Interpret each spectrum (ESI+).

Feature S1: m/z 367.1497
* 188.0698 100% C11H10NO2+
* 146.0585 66% C9H8NO+
* 229.0948 42% C10H15NO5+•
* 156.0808 39% C11H10N+
* 168.0784 34% C9H12O3+•
* 131.0749 28%
* 172.0594 26% C7H10NO4+
* 163.0393 26% C9H7O3+
* 144.0788 25%
* 183.0927 23% C12H11N2+
* 130.0666 20%
* 333.1173 20% C17H19NO6+•
* 112.0386 20% C5H6NO2+
* 132.0818 19%
Interpretation: Tentatively 1-beta-D-Glucopyranosyl-L-tryptophan, NC(Cc1cn(C2OC(CO)C(O)C(O)C2O)c2ccccc12)C(=O)O (C17H22N2O7, [M+H]+). Eluted at 1.8 min.
Candidates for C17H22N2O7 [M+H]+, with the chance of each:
- 0.55 1-beta-D-Glucopyranosyl-L-tryptophan, NC(Cc1cn(C2OC(CO)C(O)C(O)C2O)c2ccccc12)C(=O)O
- 0.06 NC(Cc1c[nH]c2ccccc12)C(=O)OC1C(O)OC(CO)C(O)C1O
- 0.04 Tryptophan 2-C-mannoside, NC(Cc1c(C2OC(CO)C(O)C(O)C2O)[nH]c2ccccc12)C(=O)O
- 0.03 O=CC(NC(Cc1c[nH]c2ccccc12)C(=O)O)C(O)C(O)C(O)CO (in silico)
- 0.32 none of these

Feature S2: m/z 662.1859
* 179.0482 100%
* 308.0908 74%
* 163.0378 56% C9H7O3+
* 233.0588 41%
* 162.0219 36% C5H8NO3S+
* 309.0943 14%
* 180.0506 10%
* 245.0600 9%
* 662.1857 8% precursor
* 181.0449 8% C4H9N2O6+
* 130.0484 6% C5H8NO3+
* 144.0113 6% C5H6NO2S+
* 170.0266 6% C7H8NO2S+
* 310.0871 6%
Interpretation: Ion C26H36N3O15S+, likely [M+H]+ of C26H35N3O15S; structure open. Class: Carboxylic acids and derivatives. Eluted at 2.0 min.

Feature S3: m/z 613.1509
* 136.0614 100% C5H6N5+
* 462.1009 49%
* 97.0294 32% C5H5O2+
* 268.1025 18%
* 250.0914 18%
* 463.1046 16%
* 137.0629 8%
* 213.0159 8%
* 181.0470 6%
* 251.0971 6%
* 309.0386 5%
* 327.0490 5%
* 98.0316 5%
* 211.0573 4%
Interpretation: Ion C20H26N10O11P+, likely [M+H]+ of C20H25N10O11P; structure open. Class: Purine nucleotides. Eluted at 1.5 min.
Candidates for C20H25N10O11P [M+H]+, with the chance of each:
- 0.24 Nc1nc2c(ncn2C2OC(CO)C(O)C2OP(=O)(O)OCC2OC(n3cnc4c(N)ncnc43)C(O)C2O)c(=O)[nH]1
- 0.17 Nc1nc2c(ncn2C2OC(COP(=O)(O)OC3C(CO)OC(n4cnc5c(N)ncnc54)C3O)C(O)C2O)c(=O)[nH]1
- 0.07 Nc1nc2c(ncn2C2OC(CO)C(OP(=O)(O)OCC3OC(n4cnc5c(N)ncnc54)C(O)C3O)C2O)c(=O)[nH]1
- 0.03 Nc1nc2c(ncn2C2OC(COP(=O)(O)OCC3OC(n4cnc5c(N)ncnc54)C(O)C3O)C(O)C2O)c(=O)[nH]1
- 0.49 none of these

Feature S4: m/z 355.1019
* 163.0384 100% C9H7O3+
* 135.0430 21% C8H7O2+
* 164.0417 20%
* 145.0288 20% C9H5O2+
* 117.0341 11% C8H5O+
* 152.0610 7%
* 153.0570 7%
* 120.0873 6%
* 136.0557 6%
* 136.0828 5%
* 181.0533 5%
* 89.0398 5%
* 139.0360 5%
* 83.0508 4%
Interpretation: Ion C16H19O9+, likely [M+H]+ of C16H18O9; structure open. Class: Cinnamic acids and derivatives. Eluted at 1.1 min.

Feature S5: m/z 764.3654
* 561.2851 100%
* 129.1007 74%
* 622.0205 65%
* 258.1448 55%
* 764.3658 54% precursor
* 472.2422 31% C20H34N5O8+
* 562.2892 30%
* 329.1826 29%
* 401.2029 24%
* 195.1103 21%
* 289.1885 19%
* 746.3532 17% C31H52N7O14+ (loss of H2O)
* 126.0551 15% C6H8NO2+
* 186.0735 13%
Interpretation: Tentatively CC(=O)NC1C(O)OC(CO)C(O)C1OC(C)C(=O)NC(C)C(=O)NC(CCC(=O)NC(CCCCN)C(=O)NC(C)C(=O)NC(C)C(=O)O)C(=O)O or a related isomer (C31H53N7O15, [M+H]+). Class: Polypeptides. Eluted at 1.4 min.
Candidates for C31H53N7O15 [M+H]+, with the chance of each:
- 0.41 CC(=O)NC1C(O)OC(CO)C(O)C1OC(C)C(=O)NC(C)C(=O)NC(CCC(=O)NC(CCCCN)C(=O)NC(C)C(=O)NC(C)C(=O)O)C(=O)O
- 0.59 none of these

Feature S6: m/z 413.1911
* 163.0388 100% C9H7O3+
* 234.1129 21% C13H16NO3+
* 329.1492 21% C18H21N2O4+ (loss of CH8O4)
* 198.1088 17%
* 167.1156 15%
* 145.0272 11% C9H5O2+
* 164.0424 10%
* 150.0913 8% C9H12NO+
* 197.1271 7% C10H17N2O2+
* 330.1411 7%
* 180.1011 6% C10H14NO2+
* 111.0411 6%
* 359.1616 6% C19H23N2O5+ (loss of 3 H2O)
* 198.1336 5%
Interpretation: Ion C19H29N2O8+, likely [M+H]+ of C19H28N2O8; structure open. Eluted at 2.2 min.
Candidates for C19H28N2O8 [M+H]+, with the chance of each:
- 0.17 O=C(C=Cc1ccc(O)c(O)c1)NCCCCNCC(=O)C(O)C(O)C(O)CO (in silico)
- 0.83 none of these

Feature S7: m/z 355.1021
* 163.0394 100% C9H7O3+
* 135.0431 25% C8H7O2+
* 145.0263 19%
* 117.0341 13% C8H5O+
* 164.0405 10%
* 89.0388 6% C7H5+
* 129.1062 4%
* 102.9673 3%
* 192.8982 3%
* 297.1469 3%
* 197.1679 3%
* 188.0712 3%
* 230.1884 3%
* 107.0505 3%
Interpretation: Ion C16H19O9+, likely [M+H]+ of C16H18O9; structure open. Class: Cinnamic acids and derivatives. Eluted at 2.6 min.
Candidates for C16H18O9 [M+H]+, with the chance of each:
- 0.09 Cryptochlorogenic acid, O=C(C=Cc1ccc(O)c(O)c1)OC1C(O)CC(O)(C(=O)O)CC1O
- 0.05 Chlorogenic Acid, O=C(C=Cc1ccc(O)c(O)c1)OC1CC(O)(C(=O)O)CC(O)C1O
- 0.04 3-O-caffeoyl-2-(2-propyl)-2-hydroxybutanedioic acid, CC(C)C(O)(C(=O)O)C(OC(=O)C=Cc1ccc(O)c(O)c1)C(=O)O
- 0.82 none of these

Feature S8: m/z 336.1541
* 136.0758 100% C8H10NO+
* 116.0706 41% C5H10NO2+
* 193.0979 29% C10H13N2O2+
* 119.0485 23% C8H7O+
* 137.0839 10%
* 109.0698 9%
* 169.0126 9% C7H5O5+
* 91.0546 9% C7H7+
* 138.0813 9%
* 221.0941 7%
* 138.0533 7%
* 194.1039 7%
* 161.0791 7%
* 175.0865 7% C10H11N2O+
Interpretation: Tentative composition C16H22N3O5+. Eluted at 2.6 min.
Candidates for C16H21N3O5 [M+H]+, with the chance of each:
- 0.22 Gly-Tyr-Pro, NCC(=O)NC(Cc1ccc(O)cc1)C(=O)N1CCCC1C(=O)O
- 0.06 Tyr-Gly-Pro, NC(Cc1ccc(O)cc1)C(=O)NCC(=O)N1CCCC1C(=O)O
- 0.05 NCC(=O)NC(Cc1cccc(O)c1)C(=O)N1CCCC1C(=O)O (in silico)
- 0.67 none of these

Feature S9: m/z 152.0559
* 135.0288 100% C5H3N4O+ (loss of NH3)
* 110.0333 19%
* 134.0405 16%
* 136.0344 11%
* 137.0474 8%
* 111.0382 8%
* 118.0450 8%
* 122.0271 8%
* 82.0350 7%
* 101.0029 7%
* 152.0546 7% precursor
* 92.0560 6%
* 107.9982 6%
* 108.0461 6%
Interpretation: Composition C5H6N5O+; not identified further. A better scan would help confirm this. Eluted at 0.7 min.

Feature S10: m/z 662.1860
* 308.0899 100%
* 179.0482 85%
* 163.0388 73% C9H7O3+
* 162.0204 52%
* 233.0584 50%
* 309.0924 15%
* 245.0597 12%
* 180.0511 11%
* 662.1831 10% precursor
* 130.0495 8% C5H8NO3+
* 291.0639 8%
* 310.0876 8%
* 181.0444 7% C4H9N2O6+
* 164.0406 7%
Interpretation: Ion C26H36N3O15S+, likely [M+H]+ of C26H35N3O15S; structure open. Class: Carboxylic acids and derivatives. Eluted at 1.9 min.

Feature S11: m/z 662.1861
* 308.0903 100%
* 179.0484 95%
* 162.0225 57% C5H8NO3S+
* 163.0387 48% C9H7O3+
* 233.0589 46%
* 309.0926 12%
* 130.0494 10% C5H8NO3+
* 245.0601 9%
* 291.0625 9%
* 215.0496 9%
* 164.0410 7%
* 144.0114 7% C5H6NO2S+
* 662.1807 7% precursor
* 170.0257 6% C7H8NO2S+
Interpretation: Ion C26H36N3O15S+, likely [M+H]+ of C26H35N3O15S; structure open. Class: Carboxylic acids and derivatives. Eluted at 1.6 min.

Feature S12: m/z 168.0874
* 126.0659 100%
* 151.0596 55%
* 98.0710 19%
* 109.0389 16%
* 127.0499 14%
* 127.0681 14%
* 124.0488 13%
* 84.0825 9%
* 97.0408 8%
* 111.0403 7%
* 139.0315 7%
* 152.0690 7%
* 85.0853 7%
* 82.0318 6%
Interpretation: Losses from the precursor: NH3 to 151.0596. Formula: undetermined. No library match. Eluted at 0.7 min.

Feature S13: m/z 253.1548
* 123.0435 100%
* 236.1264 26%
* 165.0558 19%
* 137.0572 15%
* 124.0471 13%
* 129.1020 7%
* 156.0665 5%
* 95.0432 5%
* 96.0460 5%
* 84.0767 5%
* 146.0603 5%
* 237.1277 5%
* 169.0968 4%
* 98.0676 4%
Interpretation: Candidate ion formulas, none certain: C13H21N2O3+ (34% of fragment height). Top candidate: [M+H]+ of C13H20N2O3. Assuming C13H21N2O3+: fragments: 236.1264 C13H18NO3+, 169.0968 C8H13N2O2+, 129.1020 C6H13N2O+, 123.0435 C7H7O2+. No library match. Eluted at 0.9 min.

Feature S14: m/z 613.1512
* 136.0614 100% C5H6N5+
* 462.0993 48%
* 97.0293 29% C5H5O2+
* 137.0638 20%
* 250.0934 15%
* 181.0463 10%
* 463.1053 9%
* 268.1088 9%
* 248.0802 8%
* 251.0946 8%
* 152.0550 6% C4H10NO5+
* 305.0648 5%
* 269.0984 5%
* 310.0407 5%
Interpretation: Ion C20H26N10O11P+, likely [M+H]+ of C20H25N10O11P; structure open. Class: Purine nucleotides. Eluted at 1.5 min.
Candidates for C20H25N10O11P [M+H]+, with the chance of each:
- 0.24 Nc1nc2c(ncn2C2OC(CO)C(O)C2OP(=O)(O)OCC2OC(n3cnc4c(N)ncnc43)C(O)C2O)c(=O)[nH]1
- 0.17 Nc1nc2c(ncn2C2OC(COP(=O)(O)OC3C(CO)OC(n4cnc5c(N)ncnc54)C3O)C(O)C2O)c(=O)[nH]1
- 0.07 Nc1nc2c(ncn2C2OC(CO)C(OP(=O)(O)OCC3OC(n4cnc5c(N)ncnc54)C(O)C3O)C2O)c(=O)[nH]1
- 0.03 Nc1nc2c(ncn2C2OC(COP(=O)(O)OCC3OC(n4cnc5c(N)ncnc54)C(O)C3O)C(O)C2O)c(=O)[nH]1
- 0.49 none of these

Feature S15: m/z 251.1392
* 163.0390 100% C9H7O3+ caffeoyl acylium
* 135.0437 35% C8H7O2+ from *C=Cc1ccc(O)c(O)c1
* 145.0287 30%
* 117.0332 20% C8H5O+
* 164.0421 8%
* 89.0387 5% C7H5+
* 136.0468 4%
* 146.0317 3%
* 107.0490 2%
Interpretation: Likely Caffeoyl putrescin, NCCCCNC(=O)C=Cc1ccc(O)c(O)c1 (C13H18N2O3, [M+H]+). Class: Cinnamic acids and derivatives. Eluted at 1.6 min.
Candidates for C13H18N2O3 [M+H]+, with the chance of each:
- 0.88 Caffeoyl putrescin, NCCCCNC(=O)C=Cc1ccc(O)c(O)c1
- 0.12 none of these

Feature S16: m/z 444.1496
* 167.0343 100% C8H7O4+
* 116.0696 30% C5H10NO2+
* 168.0363 13%
* 165.0170 10% C8H5O4+
* 138.0562 6%
* 170.0281 6% C3H8NO7+
* 163.0384 5% C9H7O3+
* 201.1336 5%
* 313.2209 5%
* 196.0428 5%
* 99.0229 5%
* 214.9202 5%
* 131.0925 4%
* 166.0401 4%
Interpretation: Tentative composition C19H26NO11+. Eluted at 2.6 min.

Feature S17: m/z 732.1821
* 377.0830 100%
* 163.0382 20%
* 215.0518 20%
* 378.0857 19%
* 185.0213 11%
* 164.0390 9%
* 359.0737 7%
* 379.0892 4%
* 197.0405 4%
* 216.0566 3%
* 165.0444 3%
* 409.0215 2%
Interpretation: Tentative composition C32H36NaO18+. What was isolated is the M+1 isotope of that ion. Eluted at 2.5 min.

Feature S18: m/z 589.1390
* 152.0564 100% C5H6N5O+
* 97.0289 51% C5H5O2+
* 112.0502 31% C4H6N3O+
* 309.0361 14%
* 478.0957 13%
* 181.0503 11%
* 226.0814 9%
* 327.0432 8%
* 153.0570 7%
* 135.0296 7%
* 98.0335 6%
* 182.0476 4%
* 120.0815 3%
* 479.0993 3%
Interpretation: Tentatively Nc1ccn(C2OC(COP(=O)(O)OC3C(CO)OC(n4cnc5c(=O)[nH]c(N)nc54)C3O)C(O)C2O)c(=O)n1 or a related isomer (C19H25N8O12P, [M+H]+). Eluted at 0.8 min.
Candidates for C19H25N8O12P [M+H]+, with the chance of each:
- 0.14 Nc1ccn(C2OC(COP(=O)(O)OC3C(CO)OC(n4cnc5c(=O)[nH]c(N)nc54)C3O)C(O)C2O)c(=O)n1
- 0.12 N=c1ccn(C2OC(CO)C(O)C2OP(=O)(O)OCC2OC(n3cnc4c(O)nc(=N)[nH]c43)C(O)C2O)c(O)n1
- 0.06 Nc1ccn(C2OC(CO)C(OP(=O)(O)OCC3OC(n4cnc5c(=O)[nH]c(N)nc54)C(O)C3O)C2O)c(=O)n1
- 0.68 none of these

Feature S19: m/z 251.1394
* 163.0391 100% C9H7O3+ caffeoyl acylium
* 135.0438 40% C8H7O2+ from *C=Cc1ccc(O)c(O)c1
* 145.0286 26%
* 117.0331 19% C8H5O+
* 164.0417 9%
* 89.0387 6% C7H5+
* 107.0492 3%
* 146.0311 3%
* 136.0468 2%
Interpretation: Likely Caffeoyl putrescin, NCCCCNC(=O)C=Cc1ccc(O)c(O)c1 (C13H18N2O3, [M+H]+). Class: Cinnamic acids and derivatives. Eluted at 1.7 min.
Candidates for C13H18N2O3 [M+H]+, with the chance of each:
- 0.88 Caffeoyl putrescin, NCCCCNC(=O)C=Cc1ccc(O)c(O)c1
- 0.12 none of these

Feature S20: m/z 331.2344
* 129.1018 100% C6H13N2O+
* 218.1496 44% C9H20N3O3+
* 201.1232 41% C9H17N2O3+
* 84.0810 31% C5H10N+
* 86.0962 10% C5H12N+
* 147.1116 7% C6H15N2O2+
* 184.0968 6% C9H14NO3+
* 197.1634 6% C11H21N2O+
* 85.0858 5%
* 200.1393 5% C9H18N3O2+
* 228.1339 4% C10H18N3O3+
* 202.1261 4%
* 130.0841 4%
* 112.0729 4%
Interpretation: Tentatively Lys-Leu-Ala, CC(C)CC(NC(=O)C(N)CCCCN)C(=O)NC(C)C(=O)O or a related isomer (C15H30N4O4, [M+H]+). Eluted at 0.6 min.

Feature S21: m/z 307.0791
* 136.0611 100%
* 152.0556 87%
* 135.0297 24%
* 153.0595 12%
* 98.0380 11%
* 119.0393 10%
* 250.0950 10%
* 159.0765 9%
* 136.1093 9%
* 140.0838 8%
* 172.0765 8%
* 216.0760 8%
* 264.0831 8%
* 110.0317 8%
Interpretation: Tentative composition C11H11N6O5+. Eluted at 1.5 min.

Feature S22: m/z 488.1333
* 139.0386 100% C7H7O3+
* 179.0481 74%
* 162.0206 67%
* 233.0603 37%
* 181.0493 32% C9H9O4+
* 308.0919 25%
* 130.0476 25%
* 144.0114 23% C5H6NO2S+
* 245.0584 22%
* 116.0169 20% C4H6NOS+
* 95.0461 18%
* 182.0554 16%
* 163.0375 14%
* 145.0155 14%
Interpretation: Ion C19H26N3O10S+, likely [M+H]+ of C19H25N3O10S; structure open. Class: Carboxylic acids and derivatives. A better scan would help confirm this. Eluted at 1.4 min.
Candidates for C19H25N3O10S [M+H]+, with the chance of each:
- 0.11 NC(CCC(=O)NC(CSC(CC(=O)O)c1ccc(O)c(O)c1)C(=O)NCC(=O)O)C(=O)O (in silico)
- 0.89 none of these

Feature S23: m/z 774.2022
* 165.0178 100% C8H5O4+
* 308.0910 77%
* 179.0480 45%
* 162.0201 30%
* 305.0656 30%
* 233.0580 25%
* 309.0889 23%
* 163.0389 14% C9H7O3+
* 470.1392 13%
* 303.0481 12%
* 449.1040 11%
* 304.0496 10%
* 465.1006 9%
* 187.0282 8%
Interpretation: Ion C31H40N3O18S+, likely [M+H]+ of C31H39N3O18S; structure open. Class: Carboxylic acids and derivatives. Eluted at 2.5 min.

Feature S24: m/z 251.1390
* 163.0383 100% C9H7O3+ caffeoyl acylium
* 135.0438 56% C8H7O2+ from *C=Cc1ccc(O)c(O)c1
* 145.0290 37%
* 117.0322 28% C8H5O+
* 89.0386 10% C7H5+
* 164.0414 7%
* 107.0484 5% C7H7O+
* 146.0301 4%
* 118.0335 4%
* 90.0473 3%
* 136.0492 3%
* 234.1109 2%
* 98.0243 2%
* 108.0525 2%
Interpretation: Likely Caffeoyl putrescin, NCCCCNC(=O)C=Cc1ccc(O)c(O)c1 (C13H18N2O3, [M+H]+). Class: Cinnamic acids and derivatives. Eluted at 2.3 min.
Candidates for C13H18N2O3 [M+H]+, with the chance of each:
- 0.86 Caffeoyl putrescin, NCCCCNC(=O)C=Cc1ccc(O)c(O)c1
- 0.14 none of these

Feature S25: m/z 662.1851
* 308.0909 100%
* 179.0487 86%
* 163.0392 60% C9H7O3+
* 162.0211 55% C5H8NO3S+
* 233.0580 50%
* 309.0903 23%
* 164.0432 19%
* 144.0089 15%
* 188.0721 14% C8H14NO2S+
* 139.0391 14% C7H7O3+
* 180.0506 12%
* 291.0724 12%
* 290.0833 11%
* 587.1477 9%
Interpretation: Ion C26H36N3O15S+, likely [M+H]+ of C26H35N3O15S; structure open. Class: Carboxylic acids and derivatives. Eluted at 1.8 min.

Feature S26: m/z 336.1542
* 136.0750 100% C8H10NO+
* 193.0957 27% C10H13N2O2+
* 119.0509 21%
* 116.0703 14% C5H10NO2+
* 326.1609 13%
* 154.0510 12% C10H6N2+•
* 150.0644 12%
* 137.0782 11%
* 175.1146 11%
* 273.1455 11%
* 136.0398 10% C7H6NO2+
* 223.1072 10% C11H15N2O3+
* 145.0267 10%
* 128.8912 9%
Interpretation: Ion C16H22N3O5+, likely [M+H]+ of C16H21N3O5; structure open. A better scan would help confirm this. Eluted at 3.0 min.
Candidates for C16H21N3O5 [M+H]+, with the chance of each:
- 0.13 Gly-Tyr-Pro, NCC(=O)NC(Cc1ccc(O)cc1)C(=O)N1CCCC1C(=O)O
- 0.05 Tyr-Gly-Pro, NC(Cc1ccc(O)cc1)C(=O)NCC(=O)N1CCCC1C(=O)O
- 0.82 none of these

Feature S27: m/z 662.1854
* 179.0476 100%
* 308.0899 91%
* 233.0582 51%
* 163.0392 49% C9H7O3+
* 162.0226 37% C5H8NO3S+
* 309.0959 18%
* 181.0463 13% C4H9N2O6+
* 188.0698 12% C11H10NO2+
* 116.0173 10% C4H6NOS+
* 310.0912 9%
* 234.0729 9%
* 164.0408 9%
* 180.0512 8%
* 146.0600 6% C9H8NO+
Interpretation: Ion C26H36N3O15S+, likely [M+H]+ of C26H35N3O15S; structure open. Class: Carboxylic acids and derivatives. Eluted at 1.7 min.

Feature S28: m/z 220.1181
* 124.0755 100% C7H10NO+ (loss of C2H8O4)
* 98.0238 53% C4H4NO2+
* 142.0867 51% C7H12NO2+ (loss of C2H6O3)
* 95.0490 38% C6H7O+
* 202.1046 28%
* 90.0559 26% C3H8NO2+
* 96.0793 19%
* 184.0958 18% C9H14NO3+ (loss of 2 H2O)
* 112.0758 15% C6H10NO+
* 125.0767 15%
* 120.0793 13% C8H10N+
* 116.0286 13%
* 113.0584 12% C6H9O2+
* 160.0982 12%
Interpretation: Likely pantothenic acid, CC(C)(CO)C(O)C(=O)NCCC(=O)O or a close isomer (C9H17NO5, [M+H]+). Class: Organooxygen compounds. Eluted at 1.2 min.
Candidates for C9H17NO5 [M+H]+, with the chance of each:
- 0.44 pantothenic acid, CC(C)(CO)C(O)C(=O)NCCC(=O)O
- 0.56 none of these

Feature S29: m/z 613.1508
* 136.0611 100%
* 348.0702 58%
* 462.0996 54%
* 97.0279 45% C5H5O2+
* 152.0553 39%
* 250.0905 28%
* 330.0516 23%
* 232.0793 18%
* 213.0151 17%
* 309.0340 17%
* 113.0530 16%
* 185.0518 15%
* 98.0302 15%
* 306.2294 15%
Interpretation: Ion C20H26N10O11P+, likely [M+H]+ of C20H25N10O11P; structure open. Class: Purine nucleotides. Eluted at 1.5 min.
Candidates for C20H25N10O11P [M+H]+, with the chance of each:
- 0.15 Nc1nc2c(ncn2C2OC(COP(=O)(O)OC3C(CO)OC(n4cnc5c(N)ncnc54)C3O)C(O)C2O)c(=O)[nH]1
- 0.11 Nc1nc2c(ncn2C2OC(CO)C(OP(=O)(O)OCC3OC(n4cnc5c(N)ncnc54)C(O)C3O)C2O)c(=O)[nH]1
- 0.08 Nc1nc2c(ncn2C2OC(CO)C(O)C2OP(=O)(O)OCC2OC(n3cnc4c(N)ncnc43)C(O)C2O)c(=O)[nH]1
- 0.05 COC1OC(n2cnc3c(N)ncnc32)C(O)C1OP(=O)(O)OCC1OC(n2cnc3c(=O)[nH]c(N)nc32)C(O)C1O
- 0.04 COC1OC(n2cnc3c(=O)[nH]c(N)nc32)C(OP(=O)(O)OCC2OC(n3cnc4c(N)ncnc43)C(O)C2O)C1O
- 0.57 none of these

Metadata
Source: Solanum tuberosum
Instrument: maXis Impact
Method: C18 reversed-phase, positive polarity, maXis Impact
Strain: Purple Majesty
Flesh color: Purple
Treatment: Steamed
Material: potato tuber
Title: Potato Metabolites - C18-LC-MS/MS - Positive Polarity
